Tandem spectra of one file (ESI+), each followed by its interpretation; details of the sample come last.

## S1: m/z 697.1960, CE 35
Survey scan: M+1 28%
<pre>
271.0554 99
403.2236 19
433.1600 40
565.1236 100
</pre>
Ion formula probably C31H37O18+. A better scan would help confirm this. Retention time: 43.2 min.

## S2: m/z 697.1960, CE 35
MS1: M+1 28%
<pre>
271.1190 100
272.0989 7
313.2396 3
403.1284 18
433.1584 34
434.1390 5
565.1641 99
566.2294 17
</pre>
Ion formula probably C31H37O18+. A better scan would help confirm this. Retention time: 43.2 min.

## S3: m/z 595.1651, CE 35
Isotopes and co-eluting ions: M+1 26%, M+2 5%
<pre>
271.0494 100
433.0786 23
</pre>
Ion formula probably C27H31O15+. A better scan would help confirm this. Some main peaks are unassigned, so the spectrum may be mixed. Retention time: 43.2 min.

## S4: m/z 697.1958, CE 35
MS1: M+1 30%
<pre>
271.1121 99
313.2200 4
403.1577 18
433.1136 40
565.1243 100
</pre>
Ion formula probably C31H37O18+. A better scan would help confirm this. Estimated probability 0.74. Retention time: 43.2 min.
Peak assignments: 271.1121 C20H15O+; 433.1136 C21H21O10+

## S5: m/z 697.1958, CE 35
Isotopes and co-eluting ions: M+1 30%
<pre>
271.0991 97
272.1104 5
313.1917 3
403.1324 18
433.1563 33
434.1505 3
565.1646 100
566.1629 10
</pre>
Ion formula probably C31H37O18+. A better scan would help confirm this. Retention time: 43.2 min.

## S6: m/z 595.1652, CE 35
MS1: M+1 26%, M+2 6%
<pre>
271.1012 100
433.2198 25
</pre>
Ion formula probably C27H31O15+. Estimated probability 0.85. Retention time: 43.3 min.
Peak assignments: 271.1012 C9H19O9+

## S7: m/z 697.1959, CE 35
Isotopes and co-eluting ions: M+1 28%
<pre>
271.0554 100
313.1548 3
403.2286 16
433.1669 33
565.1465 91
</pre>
Ion formula probably C31H37O18+. A better scan would help confirm this. Retention time: 43.3 min.

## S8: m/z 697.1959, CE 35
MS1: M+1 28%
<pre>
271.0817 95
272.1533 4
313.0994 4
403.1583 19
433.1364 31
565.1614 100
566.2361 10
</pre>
Ion formula probably C31H37O18+. A better scan would help confirm this. Retention time: 43.3 min.

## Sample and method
Listed for the study as a whole: Petroselinum crispum, blank sample
Acquired on: LTQ-FT (Thermo Fisher Scientific)
Run details: organism: Petroselinum crispum; treatment: cultivation shelf grown, 34S labeled; tissue: root
Title: LC-MS analysis of parsley
